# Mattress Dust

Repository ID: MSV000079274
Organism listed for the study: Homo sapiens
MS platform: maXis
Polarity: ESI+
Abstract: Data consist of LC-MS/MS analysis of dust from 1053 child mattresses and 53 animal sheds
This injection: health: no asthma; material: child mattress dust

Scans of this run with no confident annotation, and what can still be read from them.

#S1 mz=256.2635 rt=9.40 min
strong (>30%): 256.263 [C16H34NO+ (precursor)]
medium (5-30%): 102.092 [C5H12NO+]
weak (<5%): 116.106 [C6H14NO+]
-> C16H34NO+; most likely C16H33NO as [M+H]+. No structure assigned. A better scan would help confirm this.
Ranked candidates for C16H33NO [M+H]+: N-(9-methyldecyl)pentanamide, CCCCC(=O)NCCCCCCCCC(C)C, p=0.30; N-undecylpentanamide, CCCCCCCCCCCNC(=O)CCCC, p=0.16; N,N-dimethyltetradecanamide, CCCCCCCCCCCCCC(=O)N(C)C, p=0.12; N-methylpentadecanamide, CCCCCCCCCCCCCCC(=O)NC, p=0.05; N-(3-methylbutyl)undecanamide, CCCCCCCCCCC(=O)NCCC(C)C, p=0.04; something else, p=0.33

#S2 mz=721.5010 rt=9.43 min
strong (>30%): 721.505 [C36H74NaO12+ (precursor)]
medium (5-30%): 283.264 [C18H35O2+] 311.293 [C20H39O2+]
weak (<5%): 133.086
-> Best ion formula, uncertain: C36H74NaO12+. This ion alone may not settle the call.

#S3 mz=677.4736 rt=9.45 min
strong (>30%): 677.479 [C34H70NaO11+ (precursor)]
medium (5-30%): 283.261 [C18H35O2+]
weak (<5%): 133.083 144.076 166.089 177.111 284.264 311.287
-> C34H70NaO11+; most likely C34H70O11 as [M+Na]+. No structure assigned. This ion alone may not settle the call.

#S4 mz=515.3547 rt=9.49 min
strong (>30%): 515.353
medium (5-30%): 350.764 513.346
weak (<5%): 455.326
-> Best ion formula, uncertain: C26H52NaO8+. A better scan would help confirm this.

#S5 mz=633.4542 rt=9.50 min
strong (>30%): 633.455 [C32H66NaO10+ (precursor)]
medium (5-30%): 283.262 [C18H35O2+]
weak (<5%): 133.085 144.076 166.090 221.138 [C10H21O5+] 284.265 285.268
-> Best ion formula, uncertain: C32H66NaO10+. This ion alone may not settle the call.

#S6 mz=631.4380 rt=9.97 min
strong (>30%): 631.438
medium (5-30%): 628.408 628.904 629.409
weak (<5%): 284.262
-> Best ion formula, uncertain: C32H64NaO10+.

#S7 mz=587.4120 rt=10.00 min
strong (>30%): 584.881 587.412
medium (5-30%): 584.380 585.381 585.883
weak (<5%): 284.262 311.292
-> Ion formula C30H60NaO9+; adduct and structure open. This ion alone may not settle the call.

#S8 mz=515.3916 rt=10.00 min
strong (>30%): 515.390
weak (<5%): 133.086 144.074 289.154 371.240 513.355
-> Ion formula C27H56NaO7+; adduct and structure open. This ion alone may not settle the call.

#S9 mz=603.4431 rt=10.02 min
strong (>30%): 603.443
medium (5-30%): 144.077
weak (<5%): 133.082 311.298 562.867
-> Best ion formula, uncertain: C31H64NaO9+. A better scan would help confirm this.

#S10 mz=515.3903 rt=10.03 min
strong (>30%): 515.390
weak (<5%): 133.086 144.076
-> C27H56NaO7+; most likely C27H56O7 as [M+Na]+. No structure assigned. This ion alone may not settle the call.

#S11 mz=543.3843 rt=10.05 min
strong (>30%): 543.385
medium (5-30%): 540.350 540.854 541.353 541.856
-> Ion formula C28H56NaO8+; adduct and structure open. This ion alone may not settle the call.

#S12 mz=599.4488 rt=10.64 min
strong (>30%): 599.447 [C32H64NaO8+ (precursor)]
medium (5-30%): 135.044 [C8H7O2+]
weak (<5%): 269.114
-> [M+Na]+ of C32H64O8; a weak lead is CCCCCCCCC=CCCCCCCCCOCCOCCOCCOCCOCCOCCOCCO or something close to it. This ion alone may not settle the call.

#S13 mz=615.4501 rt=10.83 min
strong (>30%): 133.086 177.110 615.441 [C32H64NaO9+ (precursor)]
medium (5-30%): 144.075 155.097 166.088 188.100 221.138 333.184 377.208 378.221 419.223 [C18H36NaO9+] 421.239 502.331 569.311 612.406 613.340
weak (<5%): 210.116 243.116 265.167 [C12H25O6+] 313.296 327.193 501.355 583.441
-> C32H64NaO9+; most likely C32H64O9 as [M+Na]+. No structure assigned. This ion alone may not settle the call.

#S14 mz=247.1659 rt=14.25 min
strong (>30%): 124.087 [C6H10N3+] 148.086 [C8H10N3+]
medium (5-30%): 107.061 [C6H7N2+] 125.090 165.113 [C8H13N4+] 189.114 [C10H13N4+]
weak (<5%): 149.089 206.138
-> Best ion formula, uncertain: C12H19N6+.
